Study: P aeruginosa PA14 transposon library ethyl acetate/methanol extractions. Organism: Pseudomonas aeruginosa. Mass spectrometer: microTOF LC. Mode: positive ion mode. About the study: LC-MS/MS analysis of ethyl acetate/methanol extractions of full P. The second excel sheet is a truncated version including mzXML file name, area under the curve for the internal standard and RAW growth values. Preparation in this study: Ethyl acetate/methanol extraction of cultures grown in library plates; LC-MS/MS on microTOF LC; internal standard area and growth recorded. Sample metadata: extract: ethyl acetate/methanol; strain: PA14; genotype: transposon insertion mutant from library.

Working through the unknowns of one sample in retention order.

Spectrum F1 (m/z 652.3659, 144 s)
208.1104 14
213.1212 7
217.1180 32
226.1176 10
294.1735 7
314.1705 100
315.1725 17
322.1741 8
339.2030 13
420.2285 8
Best ion formula, uncertain: C30H50N7O9+. This scan alone may not settle the call.

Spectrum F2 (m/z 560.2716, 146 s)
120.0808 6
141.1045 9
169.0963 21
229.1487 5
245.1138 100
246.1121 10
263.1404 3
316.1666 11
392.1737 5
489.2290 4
Peaks explained: 246.1121 C14H16NO3+, 245.1138 C10H17N2O5+, 169.0963 C8H13N2O2+. [M+H]+ of C27H37N5O8; probably CC(N)C(=O)N1CCCC1C(=O)NC(Cc1ccccc1)C(=O)N1CCCC1C(=O)NC(CCC(=O)O)C(=O)O or a near isomer. Likely class: Polypeptides.
Structure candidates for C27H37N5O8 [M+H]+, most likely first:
0.76 CC(N)C(=O)N1CCCC1C(=O)NC(Cc1ccccc1)C(=O)N1CCCC1C(=O)NC(CCC(=O)O)C(=O)O
0.24 not listed

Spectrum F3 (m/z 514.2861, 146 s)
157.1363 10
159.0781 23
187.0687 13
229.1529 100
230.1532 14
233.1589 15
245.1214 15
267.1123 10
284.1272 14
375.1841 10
Ion C23H40N5O8+, likely [M+H]+ of C23H39N5O8; structure open. This scan alone may not settle the call.

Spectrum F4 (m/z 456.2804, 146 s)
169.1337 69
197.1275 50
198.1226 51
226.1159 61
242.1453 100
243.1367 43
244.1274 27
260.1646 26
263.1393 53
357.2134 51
Ion C21H38N5O6+, likely [M+H]+ of C21H37N5O6; structure open. This scan alone may not settle the call.
Structure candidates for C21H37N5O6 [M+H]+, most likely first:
0.11 CC(C)CC(NC(=O)C(CCC(N)=O)NC(=O)C1CCCN1C(=O)C(N)C(C)C)C(=O)O (in silico)
0.04 CCC(C)C(NC(=O)C(CCC(N)=O)NC(=O)C1CCCN1C(=O)C(N)C(C)C)C(=O)O (in silico)
0.85 not listed

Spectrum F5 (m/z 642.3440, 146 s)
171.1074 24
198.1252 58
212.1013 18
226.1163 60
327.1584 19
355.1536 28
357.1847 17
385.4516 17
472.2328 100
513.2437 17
Best ion formula, uncertain: C28H48N7O10+. This scan alone may not settle the call.

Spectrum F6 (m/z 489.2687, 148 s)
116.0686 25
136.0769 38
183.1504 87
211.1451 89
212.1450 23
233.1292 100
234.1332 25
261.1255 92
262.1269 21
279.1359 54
Tentatively CC(C)CC(N)C(=O)N1CCCC1C(=O)NC(Cc1ccc(O)cc1)C(=O)N1CCCC1C(=O)O or a related isomer (C25H36N4O6, [M+H]+). Likely class: Polypeptides.
Structure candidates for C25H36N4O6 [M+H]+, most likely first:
0.34 CC(C)CC(N)C(=O)N1CCCC1C(=O)NC(Cc1ccc(O)cc1)C(=O)N1CCCC1C(=O)O
0.06 CCC(C)C(N)C(=O)N1CCCC1C(=O)NC(Cc1ccc(O)cc1)C(=O)N1CCCC1C(=O)O (in silico)
0.60 not listed

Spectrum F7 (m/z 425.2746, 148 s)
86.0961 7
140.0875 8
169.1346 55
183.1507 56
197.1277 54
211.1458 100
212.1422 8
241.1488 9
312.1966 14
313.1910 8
Ion C21H37N4O5+, likely [M+H]+ of C21H36N4O5; structure open. This scan alone may not settle the call.
Structure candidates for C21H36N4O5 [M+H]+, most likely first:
0.12 CC(C)CC(N)C(=O)N1CCCC1C(=O)NC(C(=O)N1CCCC1C(=O)O)C(C)C (in silico)
0.04 CCC(C)C(N)C(=O)N1CCCC1C(=O)NC(C(=O)N1CCCC1C(=O)O)C(C)C (in silico)
0.84 not listed

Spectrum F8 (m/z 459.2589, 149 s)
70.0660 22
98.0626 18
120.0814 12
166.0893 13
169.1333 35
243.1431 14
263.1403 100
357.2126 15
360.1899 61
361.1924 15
Best ion formula, uncertain: C24H35N4O5+.
Structure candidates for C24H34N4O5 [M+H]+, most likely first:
0.09 CC(C)C(N)C(=O)N1CCCC1C(=O)N1CCCC1C(=O)NC(Cc1ccccc1)C(=O)O (in silico)
0.05 CC(C)C(N)C(=O)N1CCCC1C(=O)NC(Cc1ccccc1)C(=O)N1CCCC1C(=O)O (in silico)
0.04 CC(C)C(NC(=O)C1CCCN1)C(=O)N1CCCC1C(=O)NC(Cc1ccccc1)C(=O)O (in silico)
0.82 not listed

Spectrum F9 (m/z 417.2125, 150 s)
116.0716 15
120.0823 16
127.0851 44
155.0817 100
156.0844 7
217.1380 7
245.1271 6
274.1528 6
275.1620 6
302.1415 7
Ion C21H29N4O5+, likely [M+H]+ of C21H28N4O5; structure open. This scan alone may not settle the call.
Structure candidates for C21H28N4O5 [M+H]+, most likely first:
0.15 NC(Cc1ccccc1)C(=O)N1CCCC1C(=O)NCC(=O)N1CCCC1C(=O)O
0.03 NCC(=O)N1CCCC1C(=O)NC(Cc1ccccc1)C(=O)N1CCCC1C(=O)O (in silico)
0.03 O=C(CNC(=O)C1CCCN1)NC(Cc1ccccc1)C(=O)N1CCCC1C(=O)O (in silico)
0.79 not listed

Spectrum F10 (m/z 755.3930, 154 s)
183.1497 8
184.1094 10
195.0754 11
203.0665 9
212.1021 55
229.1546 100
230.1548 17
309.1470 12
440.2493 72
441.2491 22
Ion C33H55N8O12+, likely [M+H]+ of C33H54N8O12; structure open.

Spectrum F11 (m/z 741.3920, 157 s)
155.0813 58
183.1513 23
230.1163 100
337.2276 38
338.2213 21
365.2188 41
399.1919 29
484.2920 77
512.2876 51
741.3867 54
Peaks explained: 183.1513 C10H19N2O+, 155.0813 C7H11N2O2+. Best ion formula, uncertain: C36H53N8O9+.
Structure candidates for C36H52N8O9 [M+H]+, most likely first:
0.38 CCC(C)C(NC(=O)C1CCCN1C(=O)CNC(=O)C1CCCN1C(=O)C(N)Cc1ccccc1)C(=O)N1CCCC1C(=O)NC(CC(N)=O)C(=O)O
0.62 not listed

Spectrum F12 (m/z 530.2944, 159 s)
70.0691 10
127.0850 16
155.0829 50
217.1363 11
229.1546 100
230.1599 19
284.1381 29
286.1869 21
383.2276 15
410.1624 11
Best ion formula, uncertain: C27H40N5O6+. This scan alone may not settle the call.
Structure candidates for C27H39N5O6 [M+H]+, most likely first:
0.23 CCC(C)C(NC(=O)C1CCCN1C(=O)CNC(=O)C1CCCN1C(=O)C(N)Cc1ccccc1)C(=O)O
0.05 CC(C)CC(NC(=O)C1CCCN1C(=O)CNC(=O)C1CCCN1C(=O)C(N)Cc1ccccc1)C(=O)O (in silico)
0.72 not listed

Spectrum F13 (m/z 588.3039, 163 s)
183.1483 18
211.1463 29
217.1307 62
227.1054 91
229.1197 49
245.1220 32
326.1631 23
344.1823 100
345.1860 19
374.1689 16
Ion C29H42N5O8+, likely [M+H]+ of C29H41N5O8; structure open. This scan alone may not settle the call.

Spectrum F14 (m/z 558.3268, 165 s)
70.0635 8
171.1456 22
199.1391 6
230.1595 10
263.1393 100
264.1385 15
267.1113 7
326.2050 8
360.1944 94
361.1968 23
[M+H]+ of C29H43N5O6; probably CC(C)C(N)C(=O)NC(C(=O)N1CCCC1C(=O)N1CCCC1C(=O)NC(Cc1ccccc1)C(=O)O)C(C)C or a near isomer. Likely class: Polypeptides.
Structure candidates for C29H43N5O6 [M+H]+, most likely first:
0.74 CC(C)C(N)C(=O)NC(C(=O)N1CCCC1C(=O)N1CCCC1C(=O)NC(Cc1ccccc1)C(=O)O)C(C)C
0.26 not listed

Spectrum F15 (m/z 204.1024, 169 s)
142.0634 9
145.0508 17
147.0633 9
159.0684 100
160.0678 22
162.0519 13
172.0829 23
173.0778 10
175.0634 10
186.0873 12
Ion C12H14NO2+, likely [M+H]+ of C12H13NO2; structure open. Likely class: Quinolines and derivatives. This scan alone may not settle the call.
Structure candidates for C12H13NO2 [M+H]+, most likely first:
0.41 1-hydroxy-2-propylquinolin-4-one, CCCc1cc(=O)c2ccccc2n1O
0.59 not listed

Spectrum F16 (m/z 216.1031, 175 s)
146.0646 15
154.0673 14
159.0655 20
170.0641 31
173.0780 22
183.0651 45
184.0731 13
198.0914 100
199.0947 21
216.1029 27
Neutral losses: H2O to 198.0914. Best ion formula, uncertain: C13H14NO2+. This scan alone may not settle the call. Some main peaks are unassigned, so the spectrum may be mixed.

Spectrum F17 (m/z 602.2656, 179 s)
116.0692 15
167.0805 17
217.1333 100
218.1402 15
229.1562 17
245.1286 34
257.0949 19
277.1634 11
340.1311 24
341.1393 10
Ion C29H40N5O7S+, likely [M+H]+ of C29H39N5O7S; structure open. This scan alone may not settle the call.
Structure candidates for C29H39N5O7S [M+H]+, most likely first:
0.18 CSCCC(NC(=O)C1CCC(=O)N1)C(=O)N1CCCC1C(=O)NC(Cc1ccccc1)C(=O)N1CCCC1C(=O)O (in silico)
0.82 not listed

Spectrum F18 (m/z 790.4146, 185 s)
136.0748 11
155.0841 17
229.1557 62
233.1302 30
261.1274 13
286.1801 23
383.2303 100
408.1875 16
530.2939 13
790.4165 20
Best ion formula, uncertain: C41H56N7O9+. This scan alone may not settle the call.
Structure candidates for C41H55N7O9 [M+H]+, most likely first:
0.36 CCC(C)C(NC(=O)C1CCCN1C(=O)CNC(=O)C1CCCN1C(=O)C(Cc1ccccc1)NC(=O)C1CCCN1C(=O)C(N)Cc1ccc(O)cc1)C(=O)O
0.64 not listed

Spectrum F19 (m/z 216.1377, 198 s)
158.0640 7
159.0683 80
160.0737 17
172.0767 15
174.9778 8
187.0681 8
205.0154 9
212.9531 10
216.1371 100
[M+H]+ of C14H17NO; best candidate, uncertain: Pseudane V, CCCCCc1cc(=O)c2ccccc2[nH]1. Likely class: Quinolines and derivatives.
Structure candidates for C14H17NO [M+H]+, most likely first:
0.53 Pseudane V, CCCCCc1cc(=O)c2ccccc2[nH]1
0.10 2-isopentylquinoline-4-one, CC(C)CCc1cc(=O)c2ccccc2[nH]1
0.37 not listed

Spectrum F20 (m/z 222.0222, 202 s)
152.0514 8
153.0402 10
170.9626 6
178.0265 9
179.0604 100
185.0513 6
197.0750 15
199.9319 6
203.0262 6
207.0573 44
Likely calcium adduct ion: CaC9H11N2Cl+.

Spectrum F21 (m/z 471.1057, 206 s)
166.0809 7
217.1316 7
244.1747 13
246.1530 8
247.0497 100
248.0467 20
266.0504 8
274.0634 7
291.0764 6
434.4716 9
Ion formula C26H16N4NaO4+; adduct and structure open. This scan alone may not settle the call.

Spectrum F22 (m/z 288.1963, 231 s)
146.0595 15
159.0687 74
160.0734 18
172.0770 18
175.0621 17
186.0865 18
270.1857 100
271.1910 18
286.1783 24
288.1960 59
Neutral losses: H2O to 270.1857. Best ion formula, uncertain: C18H26NO2+. This scan alone may not settle the call.

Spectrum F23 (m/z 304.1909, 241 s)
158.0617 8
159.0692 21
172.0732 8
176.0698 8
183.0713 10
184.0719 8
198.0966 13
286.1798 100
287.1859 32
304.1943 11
Neutral losses: H2O to 286.1798. Best ion formula, uncertain: C18H26NO3+.

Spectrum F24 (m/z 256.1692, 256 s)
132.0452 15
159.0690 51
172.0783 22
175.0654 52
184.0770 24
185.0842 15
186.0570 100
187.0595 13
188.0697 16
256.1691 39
Likely calcium adduct ion: CaC13H28O2+. May be an in-source fragment.

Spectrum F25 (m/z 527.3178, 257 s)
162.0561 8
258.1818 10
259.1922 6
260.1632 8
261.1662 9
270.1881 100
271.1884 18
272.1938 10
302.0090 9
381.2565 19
Neutral losses: C6H10O4 to 381.2565. Best ion formula, uncertain: C26H48NaO9+. This scan alone may not settle the call. Some main peaks are unassigned, so the spectrum may be mixed.

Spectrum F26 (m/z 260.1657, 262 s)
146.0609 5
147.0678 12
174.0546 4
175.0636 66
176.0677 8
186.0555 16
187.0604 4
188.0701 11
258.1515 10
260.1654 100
Ion C16H22NO2+, likely [M+H]+ of C16H21NO2; structure open.
Structure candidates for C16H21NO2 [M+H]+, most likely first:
0.39 2-heptyl-3-hydroxy-4(1H)-Quinolone, CCCCCCCc1nc2ccccc2c(O)c1O
0.61 not listed

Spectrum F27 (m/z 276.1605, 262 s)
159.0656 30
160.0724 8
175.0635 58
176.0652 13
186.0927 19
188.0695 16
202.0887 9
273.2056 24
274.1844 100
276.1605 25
Best ion formula, uncertain: C16H22NO3+. This scan alone may not settle the call. Some main peaks are unassigned, so the spectrum may be mixed.

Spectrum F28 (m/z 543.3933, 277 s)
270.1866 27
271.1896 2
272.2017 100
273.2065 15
Best ion formula, uncertain: C36H51N2O2+.

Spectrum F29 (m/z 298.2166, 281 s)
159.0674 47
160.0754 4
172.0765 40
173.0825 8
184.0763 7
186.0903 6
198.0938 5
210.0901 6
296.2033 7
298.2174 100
Tentatively CCCCCCCCC=CCc1cc(=O)c2ccccc2[nH]1 or a related isomer (C20H27NO, [M+H]+). Likely class: Quinolines and derivatives.
Structure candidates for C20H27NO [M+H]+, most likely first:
0.51 CCCCCCCCC=CCc1cc(=O)c2ccccc2[nH]1
0.06 2-[(E)-dec-1-enyl]-1-methylquinolin-4-one, CCCCCCCCC=Cc1cc(=O)c2ccccc2n1C
0.04 2-octyl-1-prop-1-enylquinolin-4-one, CC=Cn1c(CCCCCCCC)cc(=O)c2ccccc21
0.39 not listed

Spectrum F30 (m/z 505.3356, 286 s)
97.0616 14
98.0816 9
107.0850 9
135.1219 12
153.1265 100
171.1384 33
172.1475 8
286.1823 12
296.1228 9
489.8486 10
Tentatively Rha-C10-C10, CCCCCCCC(CC(=O)O)OC(=O)CC(CCCCCCC)OC1OC(C)C(O)C(O)C1O or a related isomer (C26H48O9, [M+H]+).
Structure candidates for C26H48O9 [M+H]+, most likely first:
0.52 Rha-C10-C10, CCCCCCCC(CC(=O)O)OC(=O)CC(CCCCCCC)OC1OC(C)C(O)C(O)C1O
0.03 CCCCCCCCCCCC(CC(=O)O)OC(=O)CC(CCC)OC1OC(C)C(O)C(O)C1O
0.45 not listed

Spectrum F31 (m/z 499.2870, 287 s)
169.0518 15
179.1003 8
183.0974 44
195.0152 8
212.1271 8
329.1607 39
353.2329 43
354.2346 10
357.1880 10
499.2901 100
Tentatively CCCCCCCC(CC(=O)O)OC(=O)CC(CCCCC)OC1OC(C)C(O)C(O)C1O or a related isomer (C24H44O9, [M+Na]+). Likely class: Fatty Acyls.
Structure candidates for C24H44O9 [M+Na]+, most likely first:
0.14 CCCCCCCC(CC(=O)O)OC(=O)CC(CCCCC)OC1OC(C)C(O)C(O)C1O
0.05 CCCCCCCC(CC(=O)OC(CCCCC)CC(=O)O)OC1OC(C)C(O)C(O)C1O (in silico)
0.81 not listed

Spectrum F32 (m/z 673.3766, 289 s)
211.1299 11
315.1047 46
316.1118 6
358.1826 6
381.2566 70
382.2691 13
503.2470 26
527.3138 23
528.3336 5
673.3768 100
Neutral losses: C6H10O4 to 527.3138. Tentatively Rha-Rha-C10-C10, CCCCCCCC(CC(=O)O)OC(=O)CC(CCCCCCC)OC1OC(C)C(O)C(O)C1OC1OC(C)C(O)C(O)C1O or a related isomer (C32H58O13, [M+Na]+). Likely class: Fatty Acyls.
Structure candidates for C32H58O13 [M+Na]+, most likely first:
0.63 Rha-Rha-C10-C10, CCCCCCCC(CC(=O)O)OC(=O)CC(CCCCCCC)OC1OC(C)C(O)C(O)C1OC1OC(C)C(O)C(O)C1O
0.06 CCCCCCCC(CC(=O)O)OC(=O)CC(CCCCCCC)OC1OC(C)C(O)C(OC2OC(C)C(O)C(O)C2O)C1O
0.05 CCCCCCCC(CC(=O)O)OC(=O)CC(CCCCCCC)OC1(OC2OC(C)C(O)C(O)C2O)COC(C)C(O)C1O
0.04 CCCCCC(C)C(CC(=O)O)OC(=O)CC(OC1OC(C)C(O)C(O)C1OC1OC(C)C(O)C(O)C1O)C(C)CCCCC
0.22 not listed

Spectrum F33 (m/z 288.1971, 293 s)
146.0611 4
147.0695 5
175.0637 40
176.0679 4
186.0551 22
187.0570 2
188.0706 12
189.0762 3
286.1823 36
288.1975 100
Ion formula C18H26NO2+; adduct and structure open.

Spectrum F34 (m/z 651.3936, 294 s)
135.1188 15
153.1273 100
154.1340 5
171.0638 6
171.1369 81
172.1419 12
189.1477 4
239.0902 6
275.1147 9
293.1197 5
Fragments: 171.1369 C10H19O2+, 153.1273 C10H17O+. Tentatively Rha-Rha-C10-C10, CCCCCCCC(CC(=O)O)OC(=O)CC(CCCCCCC)OC1OC(C)C(O)C(O)C1OC1OC(C)C(O)C(O)C1O or a related isomer (C32H58O13, [M+H]+). Likely class: Fatty Acyls.
Structure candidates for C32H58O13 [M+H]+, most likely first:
0.61 Rha-Rha-C10-C10, CCCCCCCC(CC(=O)O)OC(=O)CC(CCCCCCC)OC1OC(C)C(O)C(O)C1OC1OC(C)C(O)C(O)C1O
0.12 CCCCCCCC(CC(=O)O)OC(=O)CC(CCCCCCC)OC1OC(C)C(O)C(OC2OC(C)C(O)C(O)C2O)C1O
0.27 not listed
